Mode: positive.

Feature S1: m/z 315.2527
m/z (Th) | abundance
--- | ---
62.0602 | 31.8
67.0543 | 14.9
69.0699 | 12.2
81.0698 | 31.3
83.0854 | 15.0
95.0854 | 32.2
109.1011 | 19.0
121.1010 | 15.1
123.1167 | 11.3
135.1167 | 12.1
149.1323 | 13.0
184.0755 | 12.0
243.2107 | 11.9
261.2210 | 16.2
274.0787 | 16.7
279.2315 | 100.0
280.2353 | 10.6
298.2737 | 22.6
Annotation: C18H35O4+; most likely C18H34O4 as [M+H]+. No structure assigned. Estimated probability 0.78. Observed at 329 s.
Assigned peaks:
- m/z 279.2315 C18H31O2+ loss of 2 H2O
- m/z 261.2210 C18H29O+ loss of 3 H2O
- m/z 243.2107 C18H27+ loss of H8O4
- m/z 149.1323 C11H17+ loss of C7H18O4
- m/z 135.1167 C10H15+ loss of C8H20O4
- m/z 123.1167 C9H15+ loss of C9H20O4
- m/z 109.1011 C8H13+
- m/z 95.0854 C7H11+
- m/z 83.0854 C6H11+
- m/z 81.0698 C6H9+
- m/z 69.0699 C5H9+
- m/z 67.0543 C5H7+
Chance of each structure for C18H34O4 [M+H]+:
- 18-hydroxy-(9,10)-epoxy-octadecanoate, O=C(O)CCCCCCCC1OC1CCCCCCCCO 0.10
- none of these 0.90

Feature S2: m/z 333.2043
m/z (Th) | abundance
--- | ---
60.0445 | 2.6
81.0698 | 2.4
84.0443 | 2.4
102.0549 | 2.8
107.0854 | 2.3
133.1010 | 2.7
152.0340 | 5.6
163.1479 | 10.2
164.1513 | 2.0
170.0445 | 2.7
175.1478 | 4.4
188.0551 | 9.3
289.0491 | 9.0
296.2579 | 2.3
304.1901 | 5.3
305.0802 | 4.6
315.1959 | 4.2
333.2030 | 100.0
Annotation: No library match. Formula: undetermined. Small ions: 163.1479 C12H19+, 133.1010 C10H13+, 107.0854 C8H11+, 102.0549 C4H8NO2+, 84.0443 C4H6NO+, 81.0698 C6H9+, 60.0445 C2H6NO+. Possible markers: 84.0443 (glutamate or glutamine fragment). Observed at 319 s.

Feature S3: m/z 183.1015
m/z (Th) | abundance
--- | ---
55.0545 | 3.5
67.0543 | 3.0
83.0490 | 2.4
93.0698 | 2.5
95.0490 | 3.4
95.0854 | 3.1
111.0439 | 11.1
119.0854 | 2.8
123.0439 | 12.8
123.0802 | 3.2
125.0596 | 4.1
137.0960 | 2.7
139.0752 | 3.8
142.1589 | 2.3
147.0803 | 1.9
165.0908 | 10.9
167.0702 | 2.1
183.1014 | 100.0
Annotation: C10H15O3+; most likely C10H14O3 as [M+H]+. No structure assigned. Estimated probability 0.86. Observed at 297 s.
Assigned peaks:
- m/z 183.1014 C10H15O3+ precursor
- m/z 167.0702 C9H11O3+ loss of CH4
- m/z 165.0908 C10H13O2+ loss of H2O
- m/z 147.0803 C10H11O+ loss of 2 H2O
- m/z 139.0752 C8H11O2+ loss of C2H4O
- m/z 137.0960 C9H13O+ loss of CH2O2
- m/z 125.0596 C7H9O2+ loss of C3H6O
- m/z 123.0802 C8H11O+ loss of C2H4O2
- m/z 123.0439 C7H7O2+ loss of C3H8O
- m/z 119.0854 C9H11+ loss of CH2O2 + H2O
- m/z 111.0439 C6H7O2+ loss of C4H8O
- m/z 95.0854 C7H11+ loss of C3H4O3
- m/z 95.0490 C6H7O+ loss of C4H8O2
- m/z 93.0698 C7H9+ loss of C3H6O3
- m/z 83.0490 C5H7O+ loss of C5H8O2
- m/z 67.0543 C5H7+ loss of C5H8O3
- m/z 55.0545 C4H7+ loss of C6H8O3

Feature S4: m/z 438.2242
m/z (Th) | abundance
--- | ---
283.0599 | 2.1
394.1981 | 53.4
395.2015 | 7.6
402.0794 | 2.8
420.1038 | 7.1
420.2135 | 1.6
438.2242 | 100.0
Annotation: C24H33NNaO5+; most likely C24H33NO5 as [M+Na]+. No structure assigned. Estimated probability 0.85. Observed at 327 s.
Assigned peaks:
- m/z 438.2242 C24H33NNaO5+ precursor
- m/z 394.1981 C22H29NNaO4+ loss of C2H4O

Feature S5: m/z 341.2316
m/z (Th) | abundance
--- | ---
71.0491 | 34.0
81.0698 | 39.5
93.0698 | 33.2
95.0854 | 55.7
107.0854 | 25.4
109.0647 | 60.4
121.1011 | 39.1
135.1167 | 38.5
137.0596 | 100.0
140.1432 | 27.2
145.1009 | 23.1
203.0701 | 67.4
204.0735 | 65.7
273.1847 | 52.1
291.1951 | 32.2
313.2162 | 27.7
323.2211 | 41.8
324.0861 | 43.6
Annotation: C19H33O5+; most likely C19H32O5 as [M+H]+. No structure assigned. Estimated probability 0.79. Observed at 285 s.
Assigned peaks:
- m/z 323.2211 C19H31O4+ loss of H2O
- m/z 291.1951 C18H27O3+ loss of CH6O2
- m/z 273.1847 C18H25O2+ loss of CH8O3
- m/z 145.1009 C11H13+ loss of C8H20O5
- m/z 137.0596 C8H9O2+
- m/z 135.1167 C10H15+
- m/z 109.0647 C7H9O+
- m/z 107.0854 C8H11+
- m/z 95.0854 C7H11+
- m/z 93.0698 C7H9+
- m/z 81.0698 C6H9+
- m/z 71.0491 C4H7O+

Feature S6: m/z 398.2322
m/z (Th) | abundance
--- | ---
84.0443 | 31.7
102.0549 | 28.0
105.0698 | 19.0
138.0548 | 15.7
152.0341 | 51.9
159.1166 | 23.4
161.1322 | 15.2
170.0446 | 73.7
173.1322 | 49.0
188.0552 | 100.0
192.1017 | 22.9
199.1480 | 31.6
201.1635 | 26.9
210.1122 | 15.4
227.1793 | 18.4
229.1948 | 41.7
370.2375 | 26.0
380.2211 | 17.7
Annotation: C24H32NO4+; most likely C24H31NO4 as [M+H]+. No structure assigned. Estimated probability 0.91. Observed at 325 s.
Assigned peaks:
- m/z 380.2211 C24H30NO3+ loss of H2O
- m/z 370.2375 C23H32NO3+ loss of CO
- m/z 229.1948 C17H25+ loss of C7H7NO4
- m/z 227.1793 C17H23+ loss of C7H9NO4
- m/z 210.1122 C11H16NO3+ loss of C13H16O
- m/z 201.1635 C15H21+ loss of C9H11NO4
- m/z 199.1480 C15H19+ loss of C9H13NO4
- m/z 192.1017 C11H14NO2+
- m/z 173.1322 C13H17+
- m/z 170.0446 C7H8NO4+
- m/z 161.1322 C12H17+
- m/z 159.1166 C12H15+
- m/z 152.0341 C7H6NO3+
- m/z 138.0548 C7H8NO2+
- m/z 105.0698 C8H9+
- m/z 102.0549 C4H8NO2+
- m/z 84.0443 C4H6NO+
Chance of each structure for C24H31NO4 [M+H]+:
- Altercrasin E, CC=CC1C=C2C=CC3CC(C)CCC3C2(C)C(=O)C12C(=O)NC(C(C)O)C2=O 0.15
- CC=CC=CC1C=CC2CC(C)C=CC2C1(C)C(O)=C1C(=O)NC(C(C)O)C1=O (in silico) 0.10
- none of these 0.75

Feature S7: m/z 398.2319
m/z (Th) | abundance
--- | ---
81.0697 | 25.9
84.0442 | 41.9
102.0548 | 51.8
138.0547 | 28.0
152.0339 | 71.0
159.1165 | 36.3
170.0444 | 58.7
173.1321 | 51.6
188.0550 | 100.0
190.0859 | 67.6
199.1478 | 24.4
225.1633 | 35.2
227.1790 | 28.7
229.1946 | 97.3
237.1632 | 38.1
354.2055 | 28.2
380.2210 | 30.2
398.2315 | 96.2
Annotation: C24H32NO4+; most likely C24H31NO4 as [M+H]+. No structure assigned. Estimated probability 0.90. Observed at 315 s.
Assigned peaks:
- m/z 398.2315 C24H32NO4+ precursor
- m/z 380.2210 C24H30NO3+ loss of H2O
- m/z 354.2055 C22H28NO3+ loss of C2H4O
- m/z 237.1632 C18H21+ loss of C6H11NO4
- m/z 229.1946 C17H25+ loss of C7H7NO4
- m/z 227.1790 C17H23+ loss of C7H9NO4
- m/z 225.1633 C17H21+ loss of C7H11NO4
- m/z 199.1478 C15H19+ loss of C9H13NO4
- m/z 190.0859 C11H12NO2+
- m/z 173.1321 C13H17+
- m/z 170.0444 C7H8NO4+
- m/z 159.1165 C12H15+
- m/z 152.0339 C7H6NO3+
- m/z 138.0547 C7H8NO2+
- m/z 102.0548 C4H8NO2+
- m/z 84.0442 C4H6NO+
- m/z 81.0697 C6H9+
Chance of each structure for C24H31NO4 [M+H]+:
- Altercrasin E, CC=CC1C=C2C=CC3CC(C)CCC3C2(C)C(=O)C12C(=O)NC(C(C)O)C2=O 0.15
- CC=CC=CC1C=CC2CC(C)C=CC2C1(C)C(O)=C1C(=O)NC(C(C)O)C1=O (in silico) 0.10
- none of these 0.75

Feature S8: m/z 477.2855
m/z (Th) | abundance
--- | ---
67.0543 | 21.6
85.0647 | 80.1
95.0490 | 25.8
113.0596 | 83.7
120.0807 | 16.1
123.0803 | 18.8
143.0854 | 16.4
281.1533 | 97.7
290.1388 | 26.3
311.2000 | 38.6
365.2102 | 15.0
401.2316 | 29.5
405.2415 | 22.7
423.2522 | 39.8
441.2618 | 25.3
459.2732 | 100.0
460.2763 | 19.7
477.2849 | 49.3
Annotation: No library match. Candidate ion formulas, none certain: C27H41O7+ (79% of fragment height). If C27H41O7+: peaks explained: 459.2732 C27H39O6+, 441.2618 C27H37O5+, 423.2522 C27H35O4+, 405.2415 C27H33O3+, 401.2316 C24H33O5+, 365.2102 C24H29O3+, 311.2000 C21H27O2+, 143.0854 C11H11+, 123.0803 C8H11O+, 113.0596 C6H9O2+, 95.0490 C6H7O+, 85.0647 C5H9O+, 67.0543 C5H7+. Observed at 285 s.

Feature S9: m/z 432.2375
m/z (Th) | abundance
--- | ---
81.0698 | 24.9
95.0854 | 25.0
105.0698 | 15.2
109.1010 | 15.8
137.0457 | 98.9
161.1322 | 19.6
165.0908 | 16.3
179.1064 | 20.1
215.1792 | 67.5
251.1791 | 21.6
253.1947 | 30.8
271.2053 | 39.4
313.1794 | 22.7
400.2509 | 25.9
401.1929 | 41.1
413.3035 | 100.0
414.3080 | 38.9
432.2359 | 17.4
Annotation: The ion is C24H34NO6+. A better scan would help confirm this. Estimated probability 0.97. Observed at 314 s.
Assigned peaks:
- m/z 432.2359 C24H34NO6+ precursor
- m/z 313.1794 C20H25O3+ loss of C4H9NO3
- m/z 271.2053 C19H27O+ loss of C5H7NO5
- m/z 253.1947 C19H25+ loss of C5H9NO6
- m/z 251.1791 C19H23+ loss of C5H11NO6
- m/z 215.1792 C16H23+
- m/z 179.1064 C11H15O2+
- m/z 165.0908 C10H13O2+
- m/z 161.1322 C12H17+
- m/z 109.1010 C8H13+
- m/z 105.0698 C8H9+
- m/z 95.0854 C7H11+
- m/z 81.0698 C6H9+

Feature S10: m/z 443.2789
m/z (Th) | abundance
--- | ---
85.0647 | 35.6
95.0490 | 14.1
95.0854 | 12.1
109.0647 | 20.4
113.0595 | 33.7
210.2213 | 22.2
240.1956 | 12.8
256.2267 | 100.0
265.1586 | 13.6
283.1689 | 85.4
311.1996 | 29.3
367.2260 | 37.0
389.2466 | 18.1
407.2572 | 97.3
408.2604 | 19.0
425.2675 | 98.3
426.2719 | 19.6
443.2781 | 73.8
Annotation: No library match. Formula: undetermined. Mass differences fit H2O to 425.2675, 2 H2O to 407.2572, 3 H2O to 389.2466. Small ions: 113.0595 C6H9O2+, 109.0647 C7H9O+, 95.0854 C7H11+, 95.0490 C6H7O+, 85.0647 C5H9O+. Observed at 294 s.

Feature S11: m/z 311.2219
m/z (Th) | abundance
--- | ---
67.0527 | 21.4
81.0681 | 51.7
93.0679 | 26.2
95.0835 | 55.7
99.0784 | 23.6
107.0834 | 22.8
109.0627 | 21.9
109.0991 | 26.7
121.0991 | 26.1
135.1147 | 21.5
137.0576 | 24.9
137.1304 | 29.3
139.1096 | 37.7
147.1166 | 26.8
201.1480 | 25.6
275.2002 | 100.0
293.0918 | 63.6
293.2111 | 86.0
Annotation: The ion is C18H31O4+. Some main peaks are unassigned, so the spectrum may be mixed. Observed at 286 s.

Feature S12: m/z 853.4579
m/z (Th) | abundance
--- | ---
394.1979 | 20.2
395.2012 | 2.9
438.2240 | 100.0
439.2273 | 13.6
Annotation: Tentative composition C48H66N2NaO10+. Another ion of the same compound would help confirm this. Estimated probability 0.59. Observed at 316 s.
Assigned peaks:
- m/z 438.2240 C24H33NNaO5+
- m/z 394.1979 C22H29NNaO4+

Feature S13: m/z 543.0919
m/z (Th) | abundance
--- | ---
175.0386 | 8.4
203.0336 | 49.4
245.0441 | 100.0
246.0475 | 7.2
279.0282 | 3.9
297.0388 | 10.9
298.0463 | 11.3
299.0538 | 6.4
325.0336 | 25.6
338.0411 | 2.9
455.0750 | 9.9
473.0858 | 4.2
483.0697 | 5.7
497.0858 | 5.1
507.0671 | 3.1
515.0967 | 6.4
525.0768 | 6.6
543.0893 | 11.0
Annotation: C29H19O11+; most likely C29H18O11 as [M+H]+. No structure assigned. Estimated probability 0.89. Observed at 314 s.
Assigned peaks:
- m/z 543.0893 C29H19O11+ precursor
- m/z 515.0967 C28H19O10+ loss of CO
- m/z 497.0858 C28H17O9+ loss of CH2O2
- m/z 483.0697 C27H15O9+ loss of C2H4O2
- m/z 473.0858 C26H17O9+ loss of C3H2O2
- m/z 455.0750 C26H15O8+ loss of C3H4O3
- m/z 325.0336 C17H9O7+
- m/z 299.0538 C16H11O6+
- m/z 298.0463 C16H10O6+•
- m/z 297.0388 C16H9O6+
- m/z 245.0441 C13H9O5+
- m/z 203.0336 C11H7O4+
- m/z 175.0386 C10H7O3+

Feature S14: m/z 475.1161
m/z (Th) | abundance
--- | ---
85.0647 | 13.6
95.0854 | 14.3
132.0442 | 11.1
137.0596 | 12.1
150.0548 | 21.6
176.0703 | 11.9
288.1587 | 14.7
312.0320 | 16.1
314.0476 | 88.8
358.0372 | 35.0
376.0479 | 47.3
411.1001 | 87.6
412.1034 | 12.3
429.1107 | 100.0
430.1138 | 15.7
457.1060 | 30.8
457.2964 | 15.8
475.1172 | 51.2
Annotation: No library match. Candidate ion formulas, none certain: C22H23N2O8S+ (86% of fragment height). The first would be C22H22N2O8S as [M+H]+. If C22H23N2O8S+: fragment formulas: 457.1060 C22H21N2O7S+, 429.1107 C21H21N2O6S+, 411.1001 C21H19N2O5S+, 376.0479 C17H14NO7S+, 358.0372 C17H12NO6S+, 314.0476 C16H12NO4S+, 312.0320 C16H10NO4S+, 176.0703 C10H10NO2+, 150.0548 C8H8NO2+, 137.0596 C8H9O2+, 132.0442 C8H6NO+, 95.0854 C7H11+, 85.0647 C5H9O+. Mass differences fit H2O to 457.1060, CH2O2 to 429.1107, CH2O2 + H2O to 411.1001. Observed at 319 s.

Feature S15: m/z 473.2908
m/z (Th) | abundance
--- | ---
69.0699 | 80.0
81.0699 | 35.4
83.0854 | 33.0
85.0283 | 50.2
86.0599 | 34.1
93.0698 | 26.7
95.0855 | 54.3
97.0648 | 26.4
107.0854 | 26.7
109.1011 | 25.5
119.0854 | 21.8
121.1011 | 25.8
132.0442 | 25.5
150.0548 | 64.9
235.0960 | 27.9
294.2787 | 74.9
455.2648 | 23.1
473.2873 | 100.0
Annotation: Tentative composition C28H41O6+. A better scan would help confirm this. Estimated probability 0.88. Observed at 337 s.
Assigned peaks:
- m/z 473.2873 C28H41O6+ precursor
- m/z 235.0960 C13H15O4+
- m/z 119.0854 C9H11+
- m/z 109.1011 C8H13+
- m/z 107.0854 C8H11+
- m/z 97.0648 C6H9O+
- m/z 95.0855 C7H11+
- m/z 93.0698 C7H9+
- m/z 85.0283 C4H5O2+
- m/z 83.0854 C6H11+
- m/z 81.0699 C6H9+
- m/z 69.0699 C5H9+

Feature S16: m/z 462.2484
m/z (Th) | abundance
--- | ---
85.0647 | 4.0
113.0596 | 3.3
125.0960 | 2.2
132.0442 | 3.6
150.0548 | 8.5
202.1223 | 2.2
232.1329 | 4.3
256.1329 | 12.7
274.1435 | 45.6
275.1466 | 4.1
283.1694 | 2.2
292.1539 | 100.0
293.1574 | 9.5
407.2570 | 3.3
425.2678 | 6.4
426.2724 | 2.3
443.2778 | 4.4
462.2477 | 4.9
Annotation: Tentative composition C25H36NO7+. Estimated probability 0.78. Observed at 287 s.
Assigned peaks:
- m/z 462.2477 C25H36NO7+ precursor
- m/z 292.1539 C16H22NO4+ loss of C9H14O3
- m/z 274.1435 C16H20NO3+ loss of C9H16O4
- m/z 256.1329 C16H18NO2+
- m/z 232.1329 C14H18NO2+
- m/z 150.0548 C8H8NO2+
- m/z 85.0647 C5H9O+

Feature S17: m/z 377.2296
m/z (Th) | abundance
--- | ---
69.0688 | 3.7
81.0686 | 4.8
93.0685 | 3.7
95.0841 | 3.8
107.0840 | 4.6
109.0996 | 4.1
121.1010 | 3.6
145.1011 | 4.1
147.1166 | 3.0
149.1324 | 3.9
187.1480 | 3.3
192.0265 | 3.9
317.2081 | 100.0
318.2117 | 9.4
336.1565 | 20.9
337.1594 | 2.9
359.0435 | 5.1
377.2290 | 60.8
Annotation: Tentative composition C20H34NaO5+. A better scan would help confirm this. Estimated probability 0.90. Observed at 331 s.
Assigned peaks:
- m/z 377.2290 C20H34NaO5+ precursor
- m/z 317.2081 C18H30NaO3+ loss of C2H4O2
- m/z 145.1011 C11H13+
Chance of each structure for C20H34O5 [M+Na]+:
- 1-O-acetyl hygrophorone E12, CCCCCCCCCCCCC(=O)C1(O)C(O)C=CC1OC(C)=O 0.19
- CC(=O)OC1CC(C)C2COC(C)(C)OCC3(C)CC(C)(C)C1C23O 0.03
- none of these 0.78

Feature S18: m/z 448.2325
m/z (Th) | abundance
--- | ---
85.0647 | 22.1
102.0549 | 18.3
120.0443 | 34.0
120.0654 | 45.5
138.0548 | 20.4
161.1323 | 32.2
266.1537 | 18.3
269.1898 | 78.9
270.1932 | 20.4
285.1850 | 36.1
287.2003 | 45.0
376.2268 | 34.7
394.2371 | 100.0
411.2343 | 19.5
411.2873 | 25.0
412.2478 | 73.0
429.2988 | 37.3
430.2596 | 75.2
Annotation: Tentative composition C24H34NO7+. Estimated probability 0.57. Observed at 334 s.
Assigned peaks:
- m/z 287.2003 C19H27O2+ loss of C5H7NO5
- m/z 285.1850 C19H25O2+ loss of C5H9NO5
- m/z 269.1898 C19H25O+ loss of C5H9NO6
- m/z 266.1537 C18H20NO+ loss of C6H14O6
- m/z 161.1323 C12H17+
- m/z 138.0548 C7H8NO2+
- m/z 120.0654 C4H10NO3+
- m/z 120.0443 C7H6NO+
- m/z 102.0549 C4H8NO2+
- m/z 85.0647 C5H9O+

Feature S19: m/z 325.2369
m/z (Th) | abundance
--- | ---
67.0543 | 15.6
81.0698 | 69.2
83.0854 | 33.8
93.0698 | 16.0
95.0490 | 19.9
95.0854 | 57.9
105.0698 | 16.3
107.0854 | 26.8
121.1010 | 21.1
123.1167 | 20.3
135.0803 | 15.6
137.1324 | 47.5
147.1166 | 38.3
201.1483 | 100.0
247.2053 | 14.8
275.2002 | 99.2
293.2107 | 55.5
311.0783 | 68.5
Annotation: C19H33O4+; most likely C19H32O4 as [M+H]+. No structure assigned. Estimated probability 0.82. Observed at 316 s.
Assigned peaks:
- m/z 293.2107 C18H29O3+ loss of CH4O
- m/z 275.2002 C18H27O2+ loss of CH6O2
- m/z 247.2053 C17H27O+ loss of C2H6O3
- m/z 201.1483 C11H21O3+ loss of C8H12O
- m/z 147.1166 C11H15+ loss of C8H18O4
- m/z 137.1324 C10H17+ loss of C9H16O4
- m/z 135.0803 C9H11O+ loss of C10H22O3
- m/z 123.1167 C9H15+
- m/z 107.0854 C8H11+
- m/z 105.0698 C8H9+
- m/z 95.0854 C7H11+
- m/z 95.0490 C6H7O+
- m/z 93.0698 C7H9+
- m/z 83.0854 C6H11+
- m/z 81.0698 C6H9+
- m/z 67.0543 C5H7+

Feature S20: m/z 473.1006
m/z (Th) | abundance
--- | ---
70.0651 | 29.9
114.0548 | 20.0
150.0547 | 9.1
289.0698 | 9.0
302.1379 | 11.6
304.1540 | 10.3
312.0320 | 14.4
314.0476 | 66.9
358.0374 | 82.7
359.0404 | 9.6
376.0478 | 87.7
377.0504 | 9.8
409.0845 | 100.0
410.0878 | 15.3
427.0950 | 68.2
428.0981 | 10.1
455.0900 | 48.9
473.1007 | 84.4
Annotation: C22H21N2O8S+; most likely C22H20N2O8S as [M+H]+. No structure assigned. Estimated probability 0.80. Observed at 288 s.
Assigned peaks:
- m/z 473.1007 C22H21N2O8S+ precursor
- m/z 455.0900 C22H19N2O7S+ loss of H2O
- m/z 427.0950 C21H19N2O6S+ loss of CH2O2
- m/z 409.0845 C21H17N2O5S+ loss of CH2O2 + H2O
- m/z 376.0478 C17H14NO7S+ loss of C5H7NO
- m/z 358.0374 C17H12NO6S+ loss of C5H9NO2
- m/z 314.0476 C16H12NO4S+ loss of C6H9NO4
- m/z 312.0320 C16H10NO4S+ loss of C6H11NO4
- m/z 150.0547 C8H8NO2+
- m/z 114.0548 C5H8NO2+
- m/z 70.0651 C4H8N+

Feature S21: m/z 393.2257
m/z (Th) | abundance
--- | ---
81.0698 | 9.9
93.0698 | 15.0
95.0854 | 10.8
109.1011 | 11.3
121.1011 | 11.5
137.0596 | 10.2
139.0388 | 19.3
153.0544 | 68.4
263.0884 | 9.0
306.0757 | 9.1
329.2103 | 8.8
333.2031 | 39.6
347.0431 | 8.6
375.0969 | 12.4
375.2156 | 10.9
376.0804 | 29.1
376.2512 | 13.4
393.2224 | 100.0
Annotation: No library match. Formula: undetermined. Mass differences fit H2O to 375.2156, CH2O2 + H2O to 329.2103. Small ions: 153.0544 C8H9O3+, 139.0388 C7H7O3+, 137.0596 C8H9O2+, 109.1011 C8H13+, 95.0854 C7H11+, 93.0698 C7H9+, 81.0698 C6H9+. Observed at 325 s.

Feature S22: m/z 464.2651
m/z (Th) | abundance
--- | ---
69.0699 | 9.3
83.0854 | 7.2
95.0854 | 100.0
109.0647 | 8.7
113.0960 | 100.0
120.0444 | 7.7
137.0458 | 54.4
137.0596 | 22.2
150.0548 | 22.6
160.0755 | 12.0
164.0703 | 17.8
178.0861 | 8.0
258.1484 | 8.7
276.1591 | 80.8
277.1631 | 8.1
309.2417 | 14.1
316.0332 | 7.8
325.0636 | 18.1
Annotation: Tentative composition C25H38NO7+. A better scan would help confirm this. Estimated probability 0.74. Observed at 324 s.
Assigned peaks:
- m/z 309.2417 C19H33O3+ loss of C6H5NO4
- m/z 276.1591 C16H22NO3+ loss of C9H16O4
- m/z 258.1484 C16H20NO2+
- m/z 178.0861 C10H12NO2+
- m/z 164.0703 C9H10NO2+
- m/z 160.0755 C10H10NO+
- m/z 150.0548 C8H8NO2+
- m/z 137.0596 C8H9O2+
- m/z 120.0444 C7H6NO+
- m/z 113.0960 C7H13O+
- m/z 109.0647 C7H9O+
- m/z 95.0854 C7H11+
- m/z 83.0854 C6H11+
- m/z 69.0699 C5H9+

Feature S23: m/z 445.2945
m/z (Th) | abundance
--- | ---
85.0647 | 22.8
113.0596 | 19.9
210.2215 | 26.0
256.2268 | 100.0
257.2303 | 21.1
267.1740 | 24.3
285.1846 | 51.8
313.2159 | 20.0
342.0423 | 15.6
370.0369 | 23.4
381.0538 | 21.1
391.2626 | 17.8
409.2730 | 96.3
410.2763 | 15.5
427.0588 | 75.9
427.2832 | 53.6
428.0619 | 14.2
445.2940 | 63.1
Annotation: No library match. Formula: undetermined. Mass differences fit H2O to 427.2832, 2 H2O to 409.2730, 3 H2O to 391.2626. Small ions: 113.0596 C6H9O2+, 85.0647 C5H9O+. Observed at 291 s.

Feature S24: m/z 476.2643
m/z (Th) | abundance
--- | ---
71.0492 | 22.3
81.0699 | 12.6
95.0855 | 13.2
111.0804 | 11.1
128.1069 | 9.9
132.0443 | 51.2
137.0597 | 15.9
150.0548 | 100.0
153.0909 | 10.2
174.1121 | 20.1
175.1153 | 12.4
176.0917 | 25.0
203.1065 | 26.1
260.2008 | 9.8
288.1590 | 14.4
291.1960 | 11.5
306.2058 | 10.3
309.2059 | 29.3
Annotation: Tentative composition C26H38NO7+. A better scan would help confirm this. Estimated probability 0.75. Observed at 302 s.
Assigned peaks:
- m/z 309.2059 C18H29O4+ loss of C8H9NO3
- m/z 306.2058 C18H28NO3+ loss of C8H10O4
- m/z 291.1960 C18H27O3+ loss of C8H11NO4
- m/z 288.1590 C17H22NO3+ loss of C9H16O4
- m/z 260.2008 C17H26NO+
- m/z 203.1065 C13H15O2+
- m/z 176.0917 C7H14NO4+
- m/z 174.1121 C8H16NO3+
- m/z 153.0909 C9H13O2+
- m/z 150.0548 C8H8NO2+
- m/z 137.0597 C8H9O2+
- m/z 111.0804 C7H11O+
- m/z 95.0855 C7H11+
- m/z 81.0699 C6H9+
- m/z 71.0492 C4H7O+

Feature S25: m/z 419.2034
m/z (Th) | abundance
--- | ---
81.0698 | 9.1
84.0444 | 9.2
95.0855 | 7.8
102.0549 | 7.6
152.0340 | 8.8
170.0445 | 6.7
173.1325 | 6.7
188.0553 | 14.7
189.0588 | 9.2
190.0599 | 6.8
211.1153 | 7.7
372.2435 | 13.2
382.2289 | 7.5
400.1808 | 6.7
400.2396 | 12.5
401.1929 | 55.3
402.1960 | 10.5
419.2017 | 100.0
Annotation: Tentative composition C21H32NaO7+. Observed at 299 s.

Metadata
Organism or sample type: Alternaria
Acquired on: Q Exactive
Time: 3 weeks
Method: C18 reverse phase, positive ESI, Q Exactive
Extract: ethyl acetate
Material: fungal culture extract
Dataset: Chemical and Genetic Fungal Diversity
MassIVE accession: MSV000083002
